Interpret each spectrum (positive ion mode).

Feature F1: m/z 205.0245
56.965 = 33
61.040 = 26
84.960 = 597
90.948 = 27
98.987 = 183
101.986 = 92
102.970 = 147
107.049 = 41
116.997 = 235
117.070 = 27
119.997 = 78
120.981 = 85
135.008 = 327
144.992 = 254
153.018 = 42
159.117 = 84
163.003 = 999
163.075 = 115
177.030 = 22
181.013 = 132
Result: Probably not a sample metabolite as such: calcium adduct ion, CaC3H9N4O4+. Eluted at 1.5 min.

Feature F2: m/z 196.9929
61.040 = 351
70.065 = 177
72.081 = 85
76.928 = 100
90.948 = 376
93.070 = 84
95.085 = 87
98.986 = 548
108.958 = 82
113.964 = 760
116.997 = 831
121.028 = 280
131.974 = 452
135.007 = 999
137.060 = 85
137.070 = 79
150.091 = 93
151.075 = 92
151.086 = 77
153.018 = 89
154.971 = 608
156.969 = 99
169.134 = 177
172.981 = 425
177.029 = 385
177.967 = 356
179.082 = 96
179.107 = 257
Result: Probably not a sample metabolite as such: iron adduct ion, FeC4H13O3S+. This scan alone may not settle the call. Eluted at 1.8 min.

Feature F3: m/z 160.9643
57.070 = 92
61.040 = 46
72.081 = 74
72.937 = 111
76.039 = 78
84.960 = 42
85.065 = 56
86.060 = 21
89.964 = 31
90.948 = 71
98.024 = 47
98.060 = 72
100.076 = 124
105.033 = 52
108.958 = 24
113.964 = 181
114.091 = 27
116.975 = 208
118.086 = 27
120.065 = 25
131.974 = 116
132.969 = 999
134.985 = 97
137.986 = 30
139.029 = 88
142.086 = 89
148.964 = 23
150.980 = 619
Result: Losses from the precursor: CO to 132.969, CO2 to 116.975. Eluted at 1.8 min.

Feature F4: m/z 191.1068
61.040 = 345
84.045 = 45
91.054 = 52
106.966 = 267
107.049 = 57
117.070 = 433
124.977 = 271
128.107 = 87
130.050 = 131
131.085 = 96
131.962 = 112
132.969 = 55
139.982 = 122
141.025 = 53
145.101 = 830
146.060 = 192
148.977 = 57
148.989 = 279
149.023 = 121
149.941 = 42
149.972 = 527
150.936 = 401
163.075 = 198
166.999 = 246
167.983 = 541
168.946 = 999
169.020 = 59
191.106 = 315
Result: Best ion formula, uncertain: C12H15O2+. The call may need more than this one scan. Much of the strong signal is not assigned to this ion. Eluted at 1.7 min.

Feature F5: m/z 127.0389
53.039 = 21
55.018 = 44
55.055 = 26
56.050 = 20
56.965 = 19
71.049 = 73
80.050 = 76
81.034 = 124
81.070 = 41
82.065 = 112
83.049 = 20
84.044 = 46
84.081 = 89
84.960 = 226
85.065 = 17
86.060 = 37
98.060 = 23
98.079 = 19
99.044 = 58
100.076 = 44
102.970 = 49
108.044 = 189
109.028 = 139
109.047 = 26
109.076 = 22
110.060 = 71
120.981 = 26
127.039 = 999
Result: Losses from the precursor: H2O to 109.028, CO to 99.044, CH2O2 to 81.034. Fragments with one fitting formula: 109.028 C6H5O2+, 99.044 C5H7O2+, 83.049 C5H7O+, 81.034 C5H5O+, 71.049 C4H7O+, 55.055 C4H7+, 55.018 C3H3O+, 53.039 C4H5+. Eluted at 1.6 min.

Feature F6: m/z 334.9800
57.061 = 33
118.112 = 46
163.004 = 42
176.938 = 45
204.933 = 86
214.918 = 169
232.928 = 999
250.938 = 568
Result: Likely inorganic or metal-containing ion. Eluted at 1.6 min.

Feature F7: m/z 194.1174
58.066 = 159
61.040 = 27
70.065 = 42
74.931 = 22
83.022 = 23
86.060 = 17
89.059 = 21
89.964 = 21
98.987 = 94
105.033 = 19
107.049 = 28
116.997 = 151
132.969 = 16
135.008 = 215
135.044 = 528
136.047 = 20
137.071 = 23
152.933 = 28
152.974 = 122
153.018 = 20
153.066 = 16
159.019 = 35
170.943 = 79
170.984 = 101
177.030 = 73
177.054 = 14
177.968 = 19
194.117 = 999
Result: The ion is C11H16NO2+. Eluted at 1.7 min.

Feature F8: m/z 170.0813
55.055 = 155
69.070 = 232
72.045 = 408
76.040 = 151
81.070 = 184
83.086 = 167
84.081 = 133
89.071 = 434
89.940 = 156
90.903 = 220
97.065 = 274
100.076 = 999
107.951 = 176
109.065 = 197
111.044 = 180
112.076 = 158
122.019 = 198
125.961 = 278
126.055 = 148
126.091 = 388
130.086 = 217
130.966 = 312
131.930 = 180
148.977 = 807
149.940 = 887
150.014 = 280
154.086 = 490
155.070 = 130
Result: The ion is C8H12NO3+. This scan alone may not settle the call. Eluted at 1.6 min.

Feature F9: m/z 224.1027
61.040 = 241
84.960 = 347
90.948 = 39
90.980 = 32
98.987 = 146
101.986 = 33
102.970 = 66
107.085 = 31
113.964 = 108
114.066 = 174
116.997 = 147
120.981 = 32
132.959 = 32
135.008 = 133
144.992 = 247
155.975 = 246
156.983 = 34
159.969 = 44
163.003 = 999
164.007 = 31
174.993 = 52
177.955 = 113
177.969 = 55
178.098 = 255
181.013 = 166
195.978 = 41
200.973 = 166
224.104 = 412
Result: Best ion formula, uncertain: C10H14N3O3+. The call may need more than this one scan. Much of the strong signal is not assigned to this ion. Eluted at 1.6 min.

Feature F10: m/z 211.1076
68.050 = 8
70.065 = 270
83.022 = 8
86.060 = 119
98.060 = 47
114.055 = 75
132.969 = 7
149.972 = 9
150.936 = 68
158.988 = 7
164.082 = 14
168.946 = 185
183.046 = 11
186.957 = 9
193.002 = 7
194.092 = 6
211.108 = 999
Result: Likely formula C10H14N2O3 ([M+H]+, ion C10H15N2O3+). Eluted at 1.6 min.
Ranked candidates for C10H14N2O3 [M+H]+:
Cyclic-Pro-hyp, O=C1C2CC(O)CN2C(=O)C2CCCN12 (0.35)
other (0.65)
Annotated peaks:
211.108 C10H15N2O3+ precursor
114.055 C5H8NO2+ (loss of C5H7NO)
98.060 C5H8NO+
86.060 C4H8NO+
70.065 C4H8N+

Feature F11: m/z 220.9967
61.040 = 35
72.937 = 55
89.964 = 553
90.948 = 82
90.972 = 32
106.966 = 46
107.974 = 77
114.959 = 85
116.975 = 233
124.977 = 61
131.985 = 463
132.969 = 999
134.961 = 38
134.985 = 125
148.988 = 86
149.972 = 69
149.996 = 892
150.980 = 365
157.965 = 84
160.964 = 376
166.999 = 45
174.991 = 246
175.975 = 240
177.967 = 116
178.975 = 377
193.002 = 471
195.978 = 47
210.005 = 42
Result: Likely inorganic or metal-containing ion. Eluted at 1.8 min.

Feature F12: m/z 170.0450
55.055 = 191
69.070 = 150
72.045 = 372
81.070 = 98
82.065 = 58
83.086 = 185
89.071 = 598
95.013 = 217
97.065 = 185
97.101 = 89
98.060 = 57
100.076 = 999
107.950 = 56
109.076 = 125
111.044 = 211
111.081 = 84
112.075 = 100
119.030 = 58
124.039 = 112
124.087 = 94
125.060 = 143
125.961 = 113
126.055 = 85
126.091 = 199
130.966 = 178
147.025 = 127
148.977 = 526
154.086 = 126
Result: Best ion formula, uncertain: C7H8NO4+. The call may need more than this one scan. Much of the strong signal is not assigned to this ion. Eluted at 1.7 min.

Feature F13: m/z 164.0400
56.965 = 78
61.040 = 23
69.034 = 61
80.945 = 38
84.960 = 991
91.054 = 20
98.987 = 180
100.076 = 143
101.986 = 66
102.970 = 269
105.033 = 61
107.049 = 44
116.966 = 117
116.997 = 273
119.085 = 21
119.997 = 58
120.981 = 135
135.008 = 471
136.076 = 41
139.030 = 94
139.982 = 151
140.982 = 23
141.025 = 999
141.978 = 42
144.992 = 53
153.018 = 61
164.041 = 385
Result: No confident match or formula. Eluted at 1.7 min.

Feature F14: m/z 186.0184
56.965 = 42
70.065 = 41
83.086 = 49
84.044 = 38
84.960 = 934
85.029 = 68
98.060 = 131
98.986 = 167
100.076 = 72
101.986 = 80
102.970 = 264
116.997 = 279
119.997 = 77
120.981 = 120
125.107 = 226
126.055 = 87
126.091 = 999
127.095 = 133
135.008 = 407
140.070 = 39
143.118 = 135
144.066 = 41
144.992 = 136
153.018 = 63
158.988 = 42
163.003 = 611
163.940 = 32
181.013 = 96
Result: No annotation. Eluted at 1.6 min.

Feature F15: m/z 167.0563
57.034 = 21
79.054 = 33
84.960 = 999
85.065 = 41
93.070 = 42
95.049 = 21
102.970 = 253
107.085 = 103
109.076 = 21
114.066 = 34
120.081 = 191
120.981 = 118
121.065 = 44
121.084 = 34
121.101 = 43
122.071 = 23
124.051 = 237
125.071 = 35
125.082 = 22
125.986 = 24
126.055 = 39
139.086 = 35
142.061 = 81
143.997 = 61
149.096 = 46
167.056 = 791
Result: Likely formula C6H6N4O2 ([M+H]+, ion C6H7N4O2+). Much of the strong signal is not assigned to this ion. Eluted at 1.8 min.

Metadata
MS platform: Q Exactive
Sample: method: C18 RP-UHPLC positive mode, Q Exactive; run type: blank
Data set: SEED Grants - - Urine
